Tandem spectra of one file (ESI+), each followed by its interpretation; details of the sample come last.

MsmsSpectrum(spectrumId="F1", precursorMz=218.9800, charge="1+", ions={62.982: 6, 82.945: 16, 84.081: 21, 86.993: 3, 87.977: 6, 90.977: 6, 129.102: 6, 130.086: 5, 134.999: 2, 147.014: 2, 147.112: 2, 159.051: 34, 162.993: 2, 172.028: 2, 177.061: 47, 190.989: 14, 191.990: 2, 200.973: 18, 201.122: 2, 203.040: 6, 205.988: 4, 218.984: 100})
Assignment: Likely inorganic or metal-containing ion. This scan alone may not settle the call. (p = 0.78). tR 14 s.

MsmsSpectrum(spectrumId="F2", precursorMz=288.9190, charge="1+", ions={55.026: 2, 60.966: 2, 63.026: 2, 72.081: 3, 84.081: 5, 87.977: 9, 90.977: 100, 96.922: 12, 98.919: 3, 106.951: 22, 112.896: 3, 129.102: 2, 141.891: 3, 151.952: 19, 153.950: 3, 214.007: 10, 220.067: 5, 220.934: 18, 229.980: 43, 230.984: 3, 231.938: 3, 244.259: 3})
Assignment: Likely inorganic or metal-containing ion. (p = 0.80). tR 15 s.

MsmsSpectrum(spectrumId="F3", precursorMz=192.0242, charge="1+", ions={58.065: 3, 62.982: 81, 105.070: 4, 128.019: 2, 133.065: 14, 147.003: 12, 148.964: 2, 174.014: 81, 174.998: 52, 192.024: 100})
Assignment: Losses from the precursor: NH3 to 174.998, H2O to 174.014, CH3NO to 147.003, C5H7NO3 to 62.982. tR 17 s.

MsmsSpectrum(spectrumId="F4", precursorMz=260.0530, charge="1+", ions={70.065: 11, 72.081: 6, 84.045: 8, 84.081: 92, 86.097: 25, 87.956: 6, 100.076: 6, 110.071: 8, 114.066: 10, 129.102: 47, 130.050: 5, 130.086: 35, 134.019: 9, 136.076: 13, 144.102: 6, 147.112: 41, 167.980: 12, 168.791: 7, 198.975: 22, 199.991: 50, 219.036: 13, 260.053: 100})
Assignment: Best ion formula, uncertain: C11H11NNaO5+. This ion alone may not settle the call. tR 18 s.

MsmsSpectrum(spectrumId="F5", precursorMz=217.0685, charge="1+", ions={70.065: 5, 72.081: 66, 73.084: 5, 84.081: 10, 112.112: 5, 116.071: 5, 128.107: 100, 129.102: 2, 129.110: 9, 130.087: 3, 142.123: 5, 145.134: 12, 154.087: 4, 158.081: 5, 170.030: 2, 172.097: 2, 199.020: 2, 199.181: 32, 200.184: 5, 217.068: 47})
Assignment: Best ion formula, uncertain: C7H14NaO6+. This spectrum alone may not be enough to confirm it. Much of the strong signal is not assigned to this ion. tR 19 s.

MsmsSpectrum(spectrumId="F6", precursorMz=184.0944, charge="1+", ions={70.066: (9, "C4H8N+ (C3H7NaO3 lost)"), 83.942: 5, 84.045: (10, "C4H6NO+ (C3H9NaO2 lost)"), 84.081: (8, "C5H10N+ (C2H5NaO3 lost)"), 86.097: (8, "C5H12N+ (C2H3NaO3 lost)"), 95.085: (6, "C7H11+ (H4NNaO3 lost)"), 101.008: 7, 108.045: 6, 114.092: (38, "C6H12NO+ (CH3NaO2 lost)"), 119.019: 25, 125.001: 9, 125.021: (100, "C4H6NaO3+ (C3H9N lost)"), 138.055: 23, 142.035: 7, 143.020: 26, 161.030: 12, 164.868: 5, 166.003: 7, 167.082: 7, 173.031: 7, 184.095: (25, "precursor")})
Assignment: [M+Na]+ of C7H15NO3; best candidate, uncertain: Carnitine, C[N+](C)(C)CC(O)CC(=O)O. (p = 0.67). tR 19 s.
Structure candidates for C7H16NO3 [M+Na]+, most likely first: 0.67 Carnitine, C[N+](C)(C)CC(O)CC(=O)O; 0.33 something else

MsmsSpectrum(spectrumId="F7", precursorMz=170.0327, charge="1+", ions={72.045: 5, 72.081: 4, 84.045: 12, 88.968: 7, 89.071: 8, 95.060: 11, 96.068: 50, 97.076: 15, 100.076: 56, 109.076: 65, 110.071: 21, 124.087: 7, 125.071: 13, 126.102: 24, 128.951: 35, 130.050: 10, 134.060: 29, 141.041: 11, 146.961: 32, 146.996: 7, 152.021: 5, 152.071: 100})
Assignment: Likely inorganic or metal-containing ion. This scan alone may not settle the call. (p = 0.78). tR 19 s.

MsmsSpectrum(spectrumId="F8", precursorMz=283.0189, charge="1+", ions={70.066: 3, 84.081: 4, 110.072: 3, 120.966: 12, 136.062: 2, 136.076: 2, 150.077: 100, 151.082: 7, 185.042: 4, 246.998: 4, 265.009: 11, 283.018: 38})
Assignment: Likely formula C6H13O9P ([M+Na]+, ion C6H13NaO9P+). Much of the strong signal is not assigned to this ion. tR 20 s.

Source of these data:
Organism: Rattus
Acquired on: Q Exactive
Preparation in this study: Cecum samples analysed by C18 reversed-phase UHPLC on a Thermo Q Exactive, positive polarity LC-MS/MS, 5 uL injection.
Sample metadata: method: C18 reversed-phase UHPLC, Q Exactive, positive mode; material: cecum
Project: SEED - Rat Cecum
MassIVE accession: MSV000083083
